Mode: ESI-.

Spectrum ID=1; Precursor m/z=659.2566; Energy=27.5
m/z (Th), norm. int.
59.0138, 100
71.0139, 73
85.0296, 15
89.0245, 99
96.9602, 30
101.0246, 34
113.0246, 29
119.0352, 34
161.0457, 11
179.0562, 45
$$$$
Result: Small ions: 161.0457 C6H9O5-, 119.0352 C4H7O4-, 113.0246 C5H5O3-, 101.0246 C4H5O3-, 89.0245 C3H5O3-, 85.0296 C4H5O2-, 71.0139 C3H3O2-, 59.0138 C2H3O2-. Tentative formulas, best first: C31H39N4O12- (94% of fragment height). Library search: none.

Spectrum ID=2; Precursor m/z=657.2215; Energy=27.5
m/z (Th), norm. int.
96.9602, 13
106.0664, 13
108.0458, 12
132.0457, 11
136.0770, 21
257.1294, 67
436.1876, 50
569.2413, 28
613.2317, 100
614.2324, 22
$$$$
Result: Losses from the precursor: CO2 to 613.2317. Small ions: 136.0770 C8H10NO-, 108.0458 C6H6NO-, 106.0664 C7H8N-. No formula scored well. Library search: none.

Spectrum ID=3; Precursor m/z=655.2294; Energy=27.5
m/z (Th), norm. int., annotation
59.0138, 19, C2H3O2-
71.0138, 15, C3H3O2-
79.9574, 24, 
85.0295, 13, C4H5O2-
95.9524, 33, 
96.9602, 86, HO4S-
101.0246, 12, C4H5O3-
150.9708, 11, C3H3O5S-
493.1747, 44, C34H25N2S-
655.2285, 100, precursor
$$$$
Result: Tentative composition C37H39N2O5S2-.

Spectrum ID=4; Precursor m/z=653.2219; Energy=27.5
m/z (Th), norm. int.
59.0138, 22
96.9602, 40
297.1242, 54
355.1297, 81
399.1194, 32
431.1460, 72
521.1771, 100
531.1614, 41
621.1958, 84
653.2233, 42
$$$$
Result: Losses from the precursor: CH4O to 621.1958. Small ions: 59.0138 C2H3O2-. No formula scored well. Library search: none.

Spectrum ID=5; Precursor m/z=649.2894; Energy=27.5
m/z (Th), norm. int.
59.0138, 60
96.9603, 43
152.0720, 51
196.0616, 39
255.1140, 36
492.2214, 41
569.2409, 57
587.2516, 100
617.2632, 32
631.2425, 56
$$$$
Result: Losses from the precursor: CH4O to 617.2632. Small ions: 152.0720 C8H10NO2-, 59.0138 C2H3O2-. No formula scored well. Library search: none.

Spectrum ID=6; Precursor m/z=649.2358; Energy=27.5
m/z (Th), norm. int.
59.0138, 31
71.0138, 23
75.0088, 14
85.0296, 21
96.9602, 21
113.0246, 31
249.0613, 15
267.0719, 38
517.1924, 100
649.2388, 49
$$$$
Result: Small ions: 113.0246 C5H5O3-, 85.0296 C4H5O2-, 75.0088 C2H3O3-, 71.0138 C3H3O2-, 59.0138 C2H3O2-. Tentative formulas, best first: C30H41N4O8S2- (100% of fragment height). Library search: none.

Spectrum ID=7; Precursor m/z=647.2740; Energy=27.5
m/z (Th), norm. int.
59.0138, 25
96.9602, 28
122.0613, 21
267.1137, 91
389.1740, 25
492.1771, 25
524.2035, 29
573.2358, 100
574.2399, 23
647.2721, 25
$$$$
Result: Small ions: 122.0613 C7H8NO-, 59.0138 C2H3O2-. No formula scored well. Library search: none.

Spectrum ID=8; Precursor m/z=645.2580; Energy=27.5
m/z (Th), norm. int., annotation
122.0613, 6, C7H8NO-
136.0770, 11, C8H10NO-
214.1237, 11, C14H16NO-
229.0983, 5, C13H13N2O2-
241.0981, 8, C14H13N2O2-
242.1060, 15, C14H14N2O2-•
257.1294, 82, C15H17N2O2-
258.1326, 7, 
301.1194, 100, C16H17N2O4-
302.1226, 9, 
$$$$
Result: Likely formula C34H38N4O9 ([M-H]-, ion C34H37N4O9-).

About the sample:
Source given for the study: Pithecellobium dulce
MS platform: Q Exactive
Study: Reference metabolome of Pithecellobium dulce, several tissues, redundant spectra removed
